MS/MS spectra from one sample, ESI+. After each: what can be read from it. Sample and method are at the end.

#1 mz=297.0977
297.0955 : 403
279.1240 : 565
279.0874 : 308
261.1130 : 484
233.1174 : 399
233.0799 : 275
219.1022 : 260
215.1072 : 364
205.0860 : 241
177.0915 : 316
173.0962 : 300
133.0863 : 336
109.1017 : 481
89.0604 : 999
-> Ion formula probably C14H17O7+. Retention 2.9 min.
Peak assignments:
- 297.0955: precursor
- 279.0874: C14H15O6+ (H2O lost)
- 219.1022: C13H15O3+ (CH2O4 lost)
- 205.0860: C12H13O3+ (C2H4O4 lost)
- 177.0915: C11H13O2+ (C3H4O5 lost)
- 173.0962: C12H13O+ (C2H4O6 lost)
- 133.0863: C6H13O3+ (C8H4O4 lost)
- 109.1017: C8H13+ (C6H4O7 lost)
- 89.0604: C4H9O2+

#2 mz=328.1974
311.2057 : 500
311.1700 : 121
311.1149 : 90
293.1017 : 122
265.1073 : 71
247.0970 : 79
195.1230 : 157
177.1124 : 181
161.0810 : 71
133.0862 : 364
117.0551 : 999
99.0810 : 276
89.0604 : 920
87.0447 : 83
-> Tentatively COC(=O)COCCOCCOCCOCCOCCO or a related isomer (C13H26O8, [M+NH4]+). Retention 3.0 min.
Peak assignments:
- 311.1700: C13H27O8+ (NH3 lost)
- 195.1230: C8H19O5+ (C5H11NO3 lost)
- 177.1124: C8H17O4+ (C5H13NO4 lost)
- 161.0810: C7H13O4+ (C6H17NO4 lost)
- 133.0862: C6H13O3+ (C7H17NO5 lost)
- 117.0551: C5H9O3+
- 99.0810: C6H11O+
- 89.0604: C4H9O2+
- 87.0447: C4H7O2+
Possible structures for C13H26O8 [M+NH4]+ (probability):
- COC(=O)COCCOCCOCCOCCOCCO (0.23)
- other (0.77)

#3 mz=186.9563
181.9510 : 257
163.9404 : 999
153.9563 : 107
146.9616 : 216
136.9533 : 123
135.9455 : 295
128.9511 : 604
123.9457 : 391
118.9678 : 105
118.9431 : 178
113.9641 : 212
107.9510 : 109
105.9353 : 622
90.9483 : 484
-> Reads as inorganic or metal-containing ion. Retention 2.1 min.

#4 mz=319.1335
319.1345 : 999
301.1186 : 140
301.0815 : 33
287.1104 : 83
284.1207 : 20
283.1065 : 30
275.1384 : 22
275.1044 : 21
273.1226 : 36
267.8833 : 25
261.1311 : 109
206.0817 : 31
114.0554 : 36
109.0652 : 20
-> By mass alone: 114.0554 C5H8NO2+. Retention 2.7 min.

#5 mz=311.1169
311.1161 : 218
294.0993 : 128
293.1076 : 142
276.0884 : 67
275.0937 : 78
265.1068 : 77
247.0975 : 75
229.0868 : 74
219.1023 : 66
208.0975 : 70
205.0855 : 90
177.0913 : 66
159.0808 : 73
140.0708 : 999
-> Likely calcium adduct ion: CaC11H26NO4Cl+. Retention 2.8 min.

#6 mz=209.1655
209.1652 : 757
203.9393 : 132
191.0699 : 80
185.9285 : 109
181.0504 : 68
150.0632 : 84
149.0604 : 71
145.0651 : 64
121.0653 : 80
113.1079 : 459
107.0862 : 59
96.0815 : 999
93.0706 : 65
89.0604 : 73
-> Ion formula probably C12H21N2O+. Retention 2.3 min.
Peak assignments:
- 209.1652: precursor
- 121.0653: C8H9O+ (C4H12N2 lost)
- 113.1079: C6H13N2+ (C6H8O lost)
- 107.0862: C8H11+ (C4H10N2O lost)
- 96.0815: C6H10N+ (C6H11NO lost)
- 93.0706: C7H9+ (C5H12N2O lost)
Possible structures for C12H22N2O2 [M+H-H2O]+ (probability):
- 1,8-diazacyclotetradeca-7,14-diene-7,14-diol, OC1=NCCCCCC(O)=NCCCCC1 (0.19)
- other (0.81)

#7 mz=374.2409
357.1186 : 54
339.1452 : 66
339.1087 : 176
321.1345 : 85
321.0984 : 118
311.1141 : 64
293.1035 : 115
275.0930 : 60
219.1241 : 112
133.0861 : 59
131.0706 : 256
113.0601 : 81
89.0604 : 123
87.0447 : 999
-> By mass alone: 89.0604 C4H9O2+, 87.0447 C4H7O2+. Retention 2.9 min.

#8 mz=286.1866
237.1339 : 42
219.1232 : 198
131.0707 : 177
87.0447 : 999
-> C11H28NO7+; most likely C11H24O7 as [M+NH4]+. No structure assigned. Retention 2.6 min.
Peak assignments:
- 237.1339: C10H21O6+ (CH7NO lost)
- 219.1232: C10H19O5+ (CH9NO2 lost)
- 131.0707: C6H11O3+ (C5H17NO4 lost)
- 87.0447: C4H7O2+ (C7H21NO5 lost)
Possible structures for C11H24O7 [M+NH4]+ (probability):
- COC(O)COCCOCCOCCOCCO (0.15)
- other (0.85)

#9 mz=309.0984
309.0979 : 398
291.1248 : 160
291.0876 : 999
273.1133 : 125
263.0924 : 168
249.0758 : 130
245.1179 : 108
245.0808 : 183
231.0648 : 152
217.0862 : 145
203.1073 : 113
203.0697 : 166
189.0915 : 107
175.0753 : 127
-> Ion formula probably C15H17O7+. Retention 2.9 min.
Peak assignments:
- 309.0979: precursor
- 291.0876: C15H15O6+ (H2O lost)
- 263.0924: C14H15O5+ (CH2O2 lost)
- 249.0758: C13H13O5+ (C2H4O2 lost)
- 245.0808: C14H13O4+ (CH2O2 + H2O lost)
- 217.0862: C13H13O3+ (C2H4O4 lost)
- 203.1073: C13H15O2+ (C2H2O5 lost)
- 189.0915: C12H13O2+ (C3H4O5 lost)
- 175.0753: C11H11O2+ (C4H6O5 lost)

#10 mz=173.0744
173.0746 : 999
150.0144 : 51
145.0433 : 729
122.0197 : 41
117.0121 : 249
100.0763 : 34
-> C7H13N2OS+; most likely C7H12N2OS as [M+H]+. No structure assigned. Retention 1.5 min.
Peak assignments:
- 173.0746: precursor
- 145.0433: C5H9N2OS+ (C2H4 lost)
- 117.0121: C3H5N2OS+ (C4H8 lost)
- 100.0763: C5H10NO+ (C2H3NS lost)
Possible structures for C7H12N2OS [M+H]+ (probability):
- 3-ethyl-2-ethylimino-1,3-thiazolidin-4-one, CCN=C1SCC(=O)N1CC (0.13)
- 1,3-diethyl-2-sulfanylideneimidazolidin-4-one, CCN1CC(=O)N(CC)C1=S (0.09)
- other (0.78)

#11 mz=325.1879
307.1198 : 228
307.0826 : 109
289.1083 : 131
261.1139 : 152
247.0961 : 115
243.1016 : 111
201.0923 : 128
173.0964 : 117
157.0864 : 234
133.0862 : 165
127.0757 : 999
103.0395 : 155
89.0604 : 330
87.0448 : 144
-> C14H29O8+; most likely C14H28O8 as [M+H]+. No structure assigned. This scan alone may not settle the call. Retention 3.1 min.
Peak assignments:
- 173.0964: C12H13O+ (C2H16O7 lost)
- 157.0864: C8H13O3+ (C6H16O5 lost)
- 133.0862: C6H13O3+ (C8H16O5 lost)
- 127.0757: C7H11O2+ (C7H18O6 lost)
- 103.0395: C4H7O3+
- 89.0604: C4H9O2+
- 87.0448: C4H7O2+

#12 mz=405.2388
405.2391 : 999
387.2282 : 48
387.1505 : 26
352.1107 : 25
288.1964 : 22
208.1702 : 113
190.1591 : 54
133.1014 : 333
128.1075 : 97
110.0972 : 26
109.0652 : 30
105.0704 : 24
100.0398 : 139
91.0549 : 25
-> Ion formula probably C22H33N2O5+. Retention 3.1 min.
Peak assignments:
- 405.2391: precursor
- 387.2282: C22H31N2O4+ (H2O lost)
- 288.1964: C18H26NO2+ (C4H7NO3 lost)
- 208.1702: C13H22NO+ (C9H11NO4 lost)
- 190.1591: C13H20N+
- 133.1014: C10H13+
- 128.1075: C7H14NO+
- 110.0972: C7H12N+
- 109.0652: C7H9O+
- 105.0704: C8H9+
- 100.0398: C4H6NO2+
- 91.0549: C7H7+

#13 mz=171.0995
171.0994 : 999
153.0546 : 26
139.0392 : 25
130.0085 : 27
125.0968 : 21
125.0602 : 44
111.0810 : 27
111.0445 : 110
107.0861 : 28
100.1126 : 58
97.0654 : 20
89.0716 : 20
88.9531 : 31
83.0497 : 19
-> By mass alone: 97.0654 C6H9O+. Retention 2.8 min.

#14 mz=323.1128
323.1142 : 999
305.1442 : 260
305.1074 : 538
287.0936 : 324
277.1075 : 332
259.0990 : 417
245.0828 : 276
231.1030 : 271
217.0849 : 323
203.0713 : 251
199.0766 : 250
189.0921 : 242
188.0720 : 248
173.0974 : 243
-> Ion formula C16H19O7+; adduct and structure open. Retention 2.9 min.
Peak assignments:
- 323.1142: precursor
- 287.0936: C16H15O5+ (2 H2O lost)
- 277.1075: C15H17O5+ (CH2O2 lost)
- 259.0990: C15H15O4+ (CH2O2 + H2O lost)
- 245.0828: C14H13O4+ (C2H6O3 lost)
- 231.1030: C14H15O3+ (C2H4O4 lost)
- 203.0713: C12H11O3+ (C4H8O4 lost)
- 199.0766: C13H11O2+ (C3H8O5 lost)
- 189.0921: C12H13O2+ (C4H6O5 lost)
- 173.0974: C12H13O+ (C4H6O6 lost)

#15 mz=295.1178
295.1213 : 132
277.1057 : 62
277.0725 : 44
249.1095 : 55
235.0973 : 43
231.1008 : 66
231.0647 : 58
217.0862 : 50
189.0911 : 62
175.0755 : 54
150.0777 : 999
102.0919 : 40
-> Ion formula probably C15H19O6+. Some main peaks are unassigned, so the spectrum may be mixed. Retention 2.7 min.

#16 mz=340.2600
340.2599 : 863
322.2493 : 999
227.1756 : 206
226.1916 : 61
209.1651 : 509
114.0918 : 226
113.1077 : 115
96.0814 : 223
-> Tentatively O=C1CCCCCNC(=O)CCCCCNC(=O)CCCCCN1 (C18H33N3O3, [M+H]+). Retention 3.1 min.
Peak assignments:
- 340.2599: precursor
- 322.2493: C18H32N3O2+ (H2O lost)
- 227.1756: C12H23N2O2+ (C6H11NO lost)
- 226.1916: C12H24N3O+ (C6H10O2 lost)
- 209.1651: C12H21N2O+ (C6H13NO2 lost)
- 114.0918: C6H12NO+
- 113.1077: C6H13N2+
- 96.0814: C6H10N+
Possible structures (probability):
- O=C1CCCCCNC(=O)CCCCCNC(=O)CCCCCN1 as [M+H]+ (0.69)
- 6-[6-(6-aminohexanoylamino)hexanoylamino]hexanoic acid, NCCCCCC(=O)NCCCCCC(=O)NCCCCCC(=O)O as [M+H-H2O]+ (0.03)
- other (0.28)

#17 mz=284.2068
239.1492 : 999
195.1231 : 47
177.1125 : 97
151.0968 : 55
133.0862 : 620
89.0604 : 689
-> Tentatively 3,6,9,12,15-Pentaoxaheptadecan-1-ol, CCOCCOCCOCCOCCOCCO (C12H26O6, [M+NH4]+). Retention 2.3 min.
Peak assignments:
- 239.1492: C10H23O6+ (C2H7N lost)
- 195.1231: C8H19O5+ (C4H11NO lost)
- 151.0968: C6H15O4+ (C6H15NO2 lost)
- 133.0862: C6H13O3+ (C6H17NO3 lost)
- 89.0604: C4H9O2+ (C8H21NO4 lost)
Possible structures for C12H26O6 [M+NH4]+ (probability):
- 3,6,9,12,15-Pentaoxaheptadecan-1-ol, CCOCCOCCOCCOCCOCCO (0.55)
- other (0.45)

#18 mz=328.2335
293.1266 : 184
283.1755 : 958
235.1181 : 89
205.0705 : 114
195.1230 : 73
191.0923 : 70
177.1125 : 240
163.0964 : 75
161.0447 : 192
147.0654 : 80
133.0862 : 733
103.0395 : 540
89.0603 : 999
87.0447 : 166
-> C14H34NO7+; most likely C14H30O7 as [M+NH4]+. No structure assigned. Class: Organooxygen compounds. Retention 2.7 min.
Peak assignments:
- 283.1755: C12H27O7+ (C2H7N lost)
- 195.1230: C8H19O5+ (C6H15NO2 lost)
- 177.1125: C8H17O4+ (C6H17NO3 lost)
- 163.0964: C7H15O4+ (C7H19NO3 lost)
- 161.0447: C6H9O5+ (C8H25NO2 lost)
- 147.0654: C6H11O4+ (C8H23NO3 lost)
- 133.0862: C6H13O3+ (C8H21NO4 lost)
- 103.0395: C4H7O3+
- 89.0603: C4H9O2+
- 87.0447: C4H7O2+

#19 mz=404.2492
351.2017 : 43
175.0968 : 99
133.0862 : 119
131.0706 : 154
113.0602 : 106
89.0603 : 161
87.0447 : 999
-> Ion formula probably C16H38NO10+. Another ion of the same compound would help confirm this. Retention 2.8 min.
Peak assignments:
- 351.2017: C16H31O8+ (2 H2O + NH3 lost)
- 175.0968: C8H15O4+
- 133.0862: C6H13O3+
- 131.0706: C6H11O3+
- 113.0602: C6H9O2+
- 89.0603: C4H9O2+
- 87.0447: C4H7O2+

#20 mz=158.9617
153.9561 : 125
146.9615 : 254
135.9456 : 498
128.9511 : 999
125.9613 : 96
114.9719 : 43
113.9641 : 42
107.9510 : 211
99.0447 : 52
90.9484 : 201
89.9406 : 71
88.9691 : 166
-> Reads as inorganic or metal-containing ion. Retention 2.6 min.

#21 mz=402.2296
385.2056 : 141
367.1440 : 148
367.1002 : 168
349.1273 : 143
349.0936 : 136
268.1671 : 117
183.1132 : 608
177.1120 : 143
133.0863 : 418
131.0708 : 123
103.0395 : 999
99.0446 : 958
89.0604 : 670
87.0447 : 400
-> Mass differences fit NH3 to 385.2056. By mass alone: 103.0395 C4H7O3+, 99.0446 C5H7O2+, 89.0604 C4H9O2+, 87.0447 C4H7O2+. Ranked ion formulas (unconfirmed): C20H36NO5S+ (67% of fragment height). Retention 3.0 min.

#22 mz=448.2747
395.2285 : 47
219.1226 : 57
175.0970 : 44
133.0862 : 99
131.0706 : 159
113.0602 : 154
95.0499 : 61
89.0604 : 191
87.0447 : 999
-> Ion formula probably C18H42NO11+. Retention 2.9 min.
Peak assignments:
- 395.2285: C18H35O9+ (2 H2O + NH3 lost)
- 219.1226: C10H19O5+
- 175.0970: C8H15O4+
- 133.0862: C6H13O3+
- 131.0706: C6H11O3+
- 113.0602: C6H9O2+
- 95.0499: C6H7O+
- 89.0604: C4H9O2+
- 87.0447: C4H7O2+

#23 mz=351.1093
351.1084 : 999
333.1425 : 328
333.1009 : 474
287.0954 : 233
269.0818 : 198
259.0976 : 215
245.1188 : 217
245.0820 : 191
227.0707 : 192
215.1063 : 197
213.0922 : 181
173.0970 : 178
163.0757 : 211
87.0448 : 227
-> Ion formula probably C17H19O8+. This scan alone may not settle the call. Retention 2.9 min.
Peak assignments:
- 351.1084: precursor
- 269.0818: C16H13O4+ (CH6O4 lost)
- 259.0976: C15H15O4+ (C2H4O4 lost)
- 245.1188: C15H17O3+ (C2H2O5 lost)
- 245.0820: C14H13O4+ (C3H6O4 lost)
- 227.0707: C14H11O3+ (C3H8O5 lost)
- 213.0922: C14H13O2+ (C3H6O6 lost)
- 173.0970: C12H13O+ (C5H6O7 lost)
- 163.0757: C10H11O2+ (C7H8O6 lost)
- 87.0448: C4H7O2+

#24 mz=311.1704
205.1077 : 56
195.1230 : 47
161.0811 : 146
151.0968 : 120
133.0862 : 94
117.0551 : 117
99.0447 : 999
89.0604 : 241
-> C13H27O8+; most likely C13H26O8 as [M+H]+. No structure assigned. Retention 2.8 min.
Peak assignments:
- 205.1077: C9H17O5+ (C4H10O3 lost)
- 195.1230: C8H19O5+ (C5H8O3 lost)
- 161.0811: C7H13O4+ (C6H14O4 lost)
- 151.0968: C6H15O4+ (C7H12O4 lost)
- 133.0862: C6H13O3+ (C7H14O5 lost)
- 117.0551: C5H9O3+ (C8H18O5 lost)
- 99.0447: C5H7O2+
- 89.0604: C4H9O2+
Possible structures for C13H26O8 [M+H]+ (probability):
- O=C(O)CCOCCOCCOCCOCCOCCO (0.18)
- O=C(CCOCCOCCOCCOCCO)OCCO (in silico) (0.08)
- O=C(CCOCCOCCOCCO)OCCOCCO (in silico) (0.03)
- other (0.71)

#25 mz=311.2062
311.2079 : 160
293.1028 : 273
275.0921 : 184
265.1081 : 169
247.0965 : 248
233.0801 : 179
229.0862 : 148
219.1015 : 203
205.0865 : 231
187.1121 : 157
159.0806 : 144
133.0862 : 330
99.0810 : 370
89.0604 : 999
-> Ion formula probably C14H31O7+. This scan alone may not settle the call. Retention 3.1 min.

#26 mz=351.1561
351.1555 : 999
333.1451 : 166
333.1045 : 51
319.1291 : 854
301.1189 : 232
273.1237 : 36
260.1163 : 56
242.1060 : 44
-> C17H23N2O6+; most likely C17H22N2O6 as [M+H]+. No structure assigned. Retention 2.5 min.
Peak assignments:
- 351.1555: precursor
- 333.1451: C17H21N2O5+ (H2O lost)
- 319.1291: C16H19N2O5+ (CH4O lost)
- 301.1189: C16H17N2O4+ (CH6O2 lost)
- 273.1237: C15H17N2O3+ (C2H6O3 lost)

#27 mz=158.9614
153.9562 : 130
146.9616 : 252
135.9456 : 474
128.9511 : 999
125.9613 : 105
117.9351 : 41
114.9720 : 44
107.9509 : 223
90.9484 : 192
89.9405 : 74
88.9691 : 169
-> Reads as inorganic or metal-containing ion. Retention 1.8 min.

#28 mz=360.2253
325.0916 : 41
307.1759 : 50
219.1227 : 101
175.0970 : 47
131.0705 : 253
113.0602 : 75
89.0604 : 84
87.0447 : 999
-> By mass alone: 89.0604 C4H9O2+, 87.0447 C4H7O2+. Retention 2.7 min.

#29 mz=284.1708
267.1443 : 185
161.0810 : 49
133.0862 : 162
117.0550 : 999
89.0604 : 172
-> Tentatively COC(=O)COCCOCCOCCOCCO (C11H22O7, [M+NH4]+). Retention 2.9 min.
Peak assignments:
- 267.1443: C11H23O7+ (NH3 lost)
- 133.0862: C6H13O3+ (C5H13NO4 lost)
- 117.0550: C5H9O3+ (C6H17NO4 lost)
- 89.0604: C4H9O2+ (C7H17NO5 lost)
Possible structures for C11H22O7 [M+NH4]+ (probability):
- COC(=O)COCCOCCOCCOCCO (0.69)
- other (0.31)

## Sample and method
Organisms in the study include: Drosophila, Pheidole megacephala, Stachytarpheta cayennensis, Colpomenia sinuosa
Instrument: Q Exactive
This injection: extract: methanol (100%); latitude and longitude as deposited: 21.59 N, 157.96 W; method: C18 reverse phase, positive mode, Q Exactive; material: seawater dissolved organic matter
Study: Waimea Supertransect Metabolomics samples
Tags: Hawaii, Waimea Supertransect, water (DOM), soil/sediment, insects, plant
